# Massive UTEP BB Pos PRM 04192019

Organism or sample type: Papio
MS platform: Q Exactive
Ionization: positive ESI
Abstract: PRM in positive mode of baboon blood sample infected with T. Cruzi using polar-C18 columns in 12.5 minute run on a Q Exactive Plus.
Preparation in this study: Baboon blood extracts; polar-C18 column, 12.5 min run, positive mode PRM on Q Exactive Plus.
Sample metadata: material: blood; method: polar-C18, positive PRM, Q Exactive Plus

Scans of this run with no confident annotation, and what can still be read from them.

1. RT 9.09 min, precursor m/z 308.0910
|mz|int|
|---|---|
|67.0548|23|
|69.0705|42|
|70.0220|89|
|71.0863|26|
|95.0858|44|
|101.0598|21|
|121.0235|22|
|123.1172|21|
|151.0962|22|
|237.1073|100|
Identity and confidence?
Best ion formula, uncertain: C18H14NO4+. This scan alone may not settle the call. Much of the strong signal is not assigned to this ion.

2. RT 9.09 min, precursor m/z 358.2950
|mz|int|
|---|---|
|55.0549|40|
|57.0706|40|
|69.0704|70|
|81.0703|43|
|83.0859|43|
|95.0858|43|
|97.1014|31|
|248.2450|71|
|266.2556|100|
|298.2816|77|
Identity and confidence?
Composition C20H40NO4+; not identified further. This scan alone may not settle the call. (p = 0.92).
Annotated peaks: 55.0549 C4H7+; 57.0706 C4H9+; 69.0704 C5H9+; 81.0703 C6H9+; 83.0859 C6H11+; 95.0858 C7H11+; 97.1014 C7H13+

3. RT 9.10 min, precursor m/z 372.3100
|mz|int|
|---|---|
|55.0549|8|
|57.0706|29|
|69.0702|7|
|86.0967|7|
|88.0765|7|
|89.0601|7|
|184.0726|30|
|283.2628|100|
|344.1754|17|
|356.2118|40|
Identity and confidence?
Best ion formula, uncertain: C21H42NO4+. (p = 0.72).
Annotated peaks: 55.0549 C4H7+; 57.0706 C4H9+; 69.0702 C5H9+; 86.0967 C5H12N+; 88.0765 C4H10NO+; 283.2628 C18H35O2+ (C3H7NO2 lost)

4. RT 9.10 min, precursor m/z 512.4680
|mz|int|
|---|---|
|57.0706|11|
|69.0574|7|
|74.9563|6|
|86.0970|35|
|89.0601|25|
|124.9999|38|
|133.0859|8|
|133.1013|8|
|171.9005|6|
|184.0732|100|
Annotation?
By mass alone: 133.1013 C10H13+, 89.0601 C4H9O2+, 86.0970 C5H12N+, 57.0706 C4H9+. Possible markers: 89.0601 (polyethylene glycol unit).

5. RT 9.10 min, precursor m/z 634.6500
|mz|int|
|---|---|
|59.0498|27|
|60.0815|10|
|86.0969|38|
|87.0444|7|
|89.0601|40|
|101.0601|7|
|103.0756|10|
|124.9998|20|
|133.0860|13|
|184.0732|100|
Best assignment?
By mass alone: 89.0601 C4H9O2+, 87.0444 C4H7O2+, 86.0969 C5H12N+, 60.0815 C3H10N+, 59.0498 C3H7O+. Possible markers: 89.0601 (polyethylene glycol unit).

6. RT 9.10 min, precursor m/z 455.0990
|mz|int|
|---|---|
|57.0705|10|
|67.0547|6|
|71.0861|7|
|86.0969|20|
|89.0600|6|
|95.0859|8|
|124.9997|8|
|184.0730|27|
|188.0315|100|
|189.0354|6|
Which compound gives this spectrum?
By mass alone: 95.0859 C7H11+, 89.0600 C4H9O2+, 86.0969 C5H12N+, 71.0861 C5H11+, 67.0547 C5H7+, 57.0705 C4H9+.

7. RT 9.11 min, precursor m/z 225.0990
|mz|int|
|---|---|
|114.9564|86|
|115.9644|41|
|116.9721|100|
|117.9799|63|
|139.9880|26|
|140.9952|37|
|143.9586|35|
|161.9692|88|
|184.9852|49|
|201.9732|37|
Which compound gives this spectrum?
Reads as inorganic or metal-containing ion. This scan alone may not settle the call. (p = 0.78)

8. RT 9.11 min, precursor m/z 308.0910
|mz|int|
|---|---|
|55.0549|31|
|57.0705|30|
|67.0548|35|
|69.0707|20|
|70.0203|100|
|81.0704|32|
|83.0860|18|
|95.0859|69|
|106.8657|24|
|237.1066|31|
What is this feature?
Best ion formula, uncertain: C18H14NO4+. This scan alone may not settle the call.

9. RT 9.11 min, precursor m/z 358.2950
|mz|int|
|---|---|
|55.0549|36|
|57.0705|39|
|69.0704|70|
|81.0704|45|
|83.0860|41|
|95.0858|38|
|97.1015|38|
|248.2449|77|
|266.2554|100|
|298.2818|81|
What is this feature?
Composition C20H40NO4+; not identified further. This scan alone may not settle the call. (p = 0.91).
Annotated peaks: 55.0549 C4H7+; 57.0705 C4H9+; 69.0704 C5H9+; 81.0704 C6H9+; 83.0860 C6H11+; 95.0858 C7H11+; 97.1015 C7H13+

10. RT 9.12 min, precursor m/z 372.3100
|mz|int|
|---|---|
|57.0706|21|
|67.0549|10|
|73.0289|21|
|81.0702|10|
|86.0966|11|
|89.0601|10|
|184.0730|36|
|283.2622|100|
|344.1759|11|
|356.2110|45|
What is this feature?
By mass alone: 89.0601 C4H9O2+, 86.0966 C5H12N+, 81.0702 C6H9+, 73.0289 C3H5O2+, 67.0549 C5H7+, 57.0706 C4H9+.

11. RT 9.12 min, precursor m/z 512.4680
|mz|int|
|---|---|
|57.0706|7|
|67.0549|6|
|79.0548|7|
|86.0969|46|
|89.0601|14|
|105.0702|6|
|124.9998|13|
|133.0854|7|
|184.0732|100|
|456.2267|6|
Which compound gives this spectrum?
By mass alone: 105.0702 C8H9+, 89.0601 C4H9O2+, 86.0969 C5H12N+, 79.0548 C6H7+, 67.0549 C5H7+, 57.0706 C4H9+.

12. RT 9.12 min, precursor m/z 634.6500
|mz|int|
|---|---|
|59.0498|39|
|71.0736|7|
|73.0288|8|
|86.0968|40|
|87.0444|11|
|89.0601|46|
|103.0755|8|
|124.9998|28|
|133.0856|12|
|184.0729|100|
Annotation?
By mass alone: 89.0601 C4H9O2+, 87.0444 C4H7O2+, 86.0968 C5H12N+, 73.0288 C3H5O2+, 59.0498 C3H7O+. Possible markers: 89.0601 (polyethylene glycol unit).

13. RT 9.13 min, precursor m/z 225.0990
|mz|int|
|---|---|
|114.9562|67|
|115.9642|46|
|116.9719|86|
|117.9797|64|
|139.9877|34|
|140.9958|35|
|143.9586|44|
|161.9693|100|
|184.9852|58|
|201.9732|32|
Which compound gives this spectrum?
Reads as inorganic or metal-containing ion. This scan alone may not settle the call. (p = 0.78)

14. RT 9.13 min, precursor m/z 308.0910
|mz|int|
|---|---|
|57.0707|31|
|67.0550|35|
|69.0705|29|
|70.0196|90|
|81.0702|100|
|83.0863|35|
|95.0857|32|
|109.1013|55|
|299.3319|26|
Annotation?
Best ion formula, uncertain: C18H14NO4+. This scan alone may not settle the call.

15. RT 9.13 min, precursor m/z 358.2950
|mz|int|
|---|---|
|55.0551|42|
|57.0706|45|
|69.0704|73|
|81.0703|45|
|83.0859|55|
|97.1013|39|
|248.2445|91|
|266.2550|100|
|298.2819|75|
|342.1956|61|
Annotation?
By mass alone: 97.1013 C7H13+, 83.0859 C6H11+, 81.0703 C6H9+, 69.0704 C5H9+, 57.0706 C4H9+, 55.0551 C4H7+.

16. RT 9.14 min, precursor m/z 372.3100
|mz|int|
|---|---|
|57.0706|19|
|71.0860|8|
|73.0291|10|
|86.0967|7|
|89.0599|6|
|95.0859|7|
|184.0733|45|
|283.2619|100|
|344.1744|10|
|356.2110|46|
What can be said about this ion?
By mass alone: 95.0859 C7H11+, 89.0599 C4H9O2+, 86.0967 C5H12N+, 73.0291 C3H5O2+, 71.0860 C5H11+, 57.0706 C4H9+.

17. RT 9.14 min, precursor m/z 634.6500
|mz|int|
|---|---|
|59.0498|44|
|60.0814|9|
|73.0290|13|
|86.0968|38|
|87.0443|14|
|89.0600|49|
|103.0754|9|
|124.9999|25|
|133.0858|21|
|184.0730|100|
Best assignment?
By mass alone: 89.0600 C4H9O2+, 87.0443 C4H7O2+, 86.0968 C5H12N+, 73.0290 C3H5O2+, 60.0814 C3H10N+, 59.0498 C3H7O+. Possible markers: 89.0600 (polyethylene glycol unit).

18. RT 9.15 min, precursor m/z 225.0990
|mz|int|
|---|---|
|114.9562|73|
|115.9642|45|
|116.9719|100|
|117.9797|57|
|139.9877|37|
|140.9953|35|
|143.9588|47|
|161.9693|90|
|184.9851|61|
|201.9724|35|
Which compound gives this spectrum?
Reads as inorganic or metal-containing ion. This scan alone may not settle the call. (p = 0.78)

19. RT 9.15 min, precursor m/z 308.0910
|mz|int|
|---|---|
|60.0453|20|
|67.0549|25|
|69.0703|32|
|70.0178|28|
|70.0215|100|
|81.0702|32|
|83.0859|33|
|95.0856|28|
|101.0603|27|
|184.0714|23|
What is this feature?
Best ion formula, uncertain: C18H14NO4+. This scan alone may not settle the call.

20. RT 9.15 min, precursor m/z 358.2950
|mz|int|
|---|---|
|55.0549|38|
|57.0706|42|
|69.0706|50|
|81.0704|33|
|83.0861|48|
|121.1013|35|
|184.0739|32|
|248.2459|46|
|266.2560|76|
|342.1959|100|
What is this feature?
By mass alone: 121.1013 C9H13+, 83.0861 C6H11+, 81.0704 C6H9+, 69.0706 C5H9+, 57.0706 C4H9+, 55.0549 C4H7+.

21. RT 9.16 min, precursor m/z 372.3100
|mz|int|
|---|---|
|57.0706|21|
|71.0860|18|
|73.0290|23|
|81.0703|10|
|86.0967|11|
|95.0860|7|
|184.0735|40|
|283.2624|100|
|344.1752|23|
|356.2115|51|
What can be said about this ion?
By mass alone: 95.0860 C7H11+, 86.0967 C5H12N+, 81.0703 C6H9+, 73.0290 C3H5O2+, 71.0860 C5H11+, 57.0706 C4H9+.

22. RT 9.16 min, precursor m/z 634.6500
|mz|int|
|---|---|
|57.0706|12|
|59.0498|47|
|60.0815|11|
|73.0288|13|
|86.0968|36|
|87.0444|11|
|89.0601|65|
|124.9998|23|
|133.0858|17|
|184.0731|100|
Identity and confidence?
By mass alone: 89.0601 C4H9O2+, 87.0444 C4H7O2+, 86.0968 C5H12N+, 73.0288 C3H5O2+, 60.0815 C3H10N+, 59.0498 C3H7O+, 57.0706 C4H9+. Possible markers: 89.0601 (polyethylene glycol unit).

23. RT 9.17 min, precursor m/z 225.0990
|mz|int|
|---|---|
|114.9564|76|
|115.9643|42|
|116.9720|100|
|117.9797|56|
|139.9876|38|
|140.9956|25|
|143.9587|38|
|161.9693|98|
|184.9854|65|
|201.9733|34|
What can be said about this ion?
Reads as inorganic or metal-containing ion. This scan alone may not settle the call. (p = 0.78)

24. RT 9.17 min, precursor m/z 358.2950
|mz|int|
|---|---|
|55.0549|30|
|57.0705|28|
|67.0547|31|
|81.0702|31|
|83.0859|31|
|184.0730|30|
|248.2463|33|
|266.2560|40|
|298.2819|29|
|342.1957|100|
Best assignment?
By mass alone: 83.0859 C6H11+, 81.0702 C6H9+, 67.0547 C5H7+, 57.0705 C4H9+, 55.0549 C4H7+.

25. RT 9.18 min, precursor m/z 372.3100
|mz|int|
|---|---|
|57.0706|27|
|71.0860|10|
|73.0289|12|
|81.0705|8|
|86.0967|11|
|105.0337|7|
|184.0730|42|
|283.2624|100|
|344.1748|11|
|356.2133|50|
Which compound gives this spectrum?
By mass alone: 86.0967 C5H12N+, 81.0705 C6H9+, 73.0289 C3H5O2+, 71.0860 C5H11+, 57.0706 C4H9+.

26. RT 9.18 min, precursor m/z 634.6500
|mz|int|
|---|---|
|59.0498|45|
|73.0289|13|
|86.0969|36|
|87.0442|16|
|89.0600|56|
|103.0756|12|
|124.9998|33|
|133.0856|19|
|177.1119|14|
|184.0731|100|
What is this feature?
By mass alone: 89.0600 C4H9O2+, 87.0442 C4H7O2+, 86.0969 C5H12N+, 73.0289 C3H5O2+, 59.0498 C3H7O+. Possible markers: 89.0600 (polyethylene glycol unit).

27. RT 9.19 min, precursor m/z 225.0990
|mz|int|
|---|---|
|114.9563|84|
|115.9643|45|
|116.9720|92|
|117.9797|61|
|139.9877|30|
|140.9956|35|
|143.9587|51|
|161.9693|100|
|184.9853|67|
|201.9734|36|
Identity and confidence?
Reads as inorganic or metal-containing ion. This scan alone may not settle the call. (p = 0.78)

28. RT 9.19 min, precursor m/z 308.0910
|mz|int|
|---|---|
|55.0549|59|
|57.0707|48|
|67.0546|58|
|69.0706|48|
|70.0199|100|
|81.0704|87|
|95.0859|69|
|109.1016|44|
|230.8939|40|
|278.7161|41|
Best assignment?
Best ion formula, uncertain: C18H14NO4+. This scan alone may not settle the call.

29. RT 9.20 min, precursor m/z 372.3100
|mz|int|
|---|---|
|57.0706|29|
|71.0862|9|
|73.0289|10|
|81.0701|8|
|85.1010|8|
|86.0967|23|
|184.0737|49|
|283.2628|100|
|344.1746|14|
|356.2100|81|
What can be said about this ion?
By mass alone: 86.0967 C5H12N+, 85.1010 C6H13+, 81.0701 C6H9+, 73.0289 C3H5O2+, 71.0862 C5H11+, 57.0706 C4H9+.

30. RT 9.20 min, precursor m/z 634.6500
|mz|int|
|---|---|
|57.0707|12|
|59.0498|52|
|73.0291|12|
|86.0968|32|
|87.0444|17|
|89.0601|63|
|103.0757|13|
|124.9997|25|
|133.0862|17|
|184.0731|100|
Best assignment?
By mass alone: 89.0601 C4H9O2+, 87.0444 C4H7O2+, 86.0968 C5H12N+, 73.0291 C3H5O2+, 59.0498 C3H7O+, 57.0707 C4H9+. Possible markers: 89.0601 (polyethylene glycol unit).

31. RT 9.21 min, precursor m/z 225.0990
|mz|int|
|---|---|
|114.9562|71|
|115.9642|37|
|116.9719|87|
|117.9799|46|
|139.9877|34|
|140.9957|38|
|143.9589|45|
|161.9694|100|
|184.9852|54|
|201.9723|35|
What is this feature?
Reads as inorganic or metal-containing ion. This scan alone may not settle the call. (p = 0.78)

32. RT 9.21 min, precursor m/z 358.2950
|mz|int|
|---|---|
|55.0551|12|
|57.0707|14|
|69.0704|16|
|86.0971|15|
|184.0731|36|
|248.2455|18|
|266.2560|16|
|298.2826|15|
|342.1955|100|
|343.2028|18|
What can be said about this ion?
By mass alone: 86.0971 C5H12N+, 69.0704 C5H9+, 57.0707 C4H9+, 55.0551 C4H7+.

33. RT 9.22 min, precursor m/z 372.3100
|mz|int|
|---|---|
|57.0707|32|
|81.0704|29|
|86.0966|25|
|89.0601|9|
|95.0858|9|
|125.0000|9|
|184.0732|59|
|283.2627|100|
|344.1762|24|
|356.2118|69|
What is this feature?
By mass alone: 95.0858 C7H11+, 89.0601 C4H9O2+, 86.0966 C5H12N+, 81.0704 C6H9+, 57.0707 C4H9+.

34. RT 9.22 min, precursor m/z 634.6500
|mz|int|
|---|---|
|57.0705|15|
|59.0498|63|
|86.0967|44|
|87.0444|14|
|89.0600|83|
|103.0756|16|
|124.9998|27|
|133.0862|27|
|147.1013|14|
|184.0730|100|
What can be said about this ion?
By mass alone: 89.0600 C4H9O2+, 87.0444 C4H7O2+, 86.0967 C5H12N+, 59.0498 C3H7O+, 57.0705 C4H9+. Possible markers: 89.0600 (polyethylene glycol unit).
